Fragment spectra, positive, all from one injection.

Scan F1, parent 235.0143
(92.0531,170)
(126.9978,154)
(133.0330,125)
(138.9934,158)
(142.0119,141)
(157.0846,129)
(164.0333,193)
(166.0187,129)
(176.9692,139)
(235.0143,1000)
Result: Tentative composition C8H6F3N2OS+. Eluted at 2.2 min.

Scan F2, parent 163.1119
(55.9729,61)
(79.0550,148) [C6H7+]
(79.9449,58)
(80.9433,43)
(90.9522,42)
(91.0521,66)
(96.9949,49)
(107.0485,1000) [C7H7O+]
(108.0538,59)
(115.0554,123)
Result: C11H15O+; most likely C11H14O as [M+H]+. No structure assigned. This scan alone may not settle the call. Confidence 0.89. Eluted at 4.7 min.

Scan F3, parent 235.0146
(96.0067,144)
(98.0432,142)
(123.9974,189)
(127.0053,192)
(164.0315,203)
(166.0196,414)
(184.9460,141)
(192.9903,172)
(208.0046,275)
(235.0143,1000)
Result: Tentatively Riluzole, Nc1nc2ccc(OC(F)(F)F)cc2s1 (C8H5F3N2OS, [M+H]+). Eluted at 4.2 min.

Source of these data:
Acquired on: maXis
Method: maXis, positive mode
Run type: blank
Data set: 137 Standards maXis No Background Positive
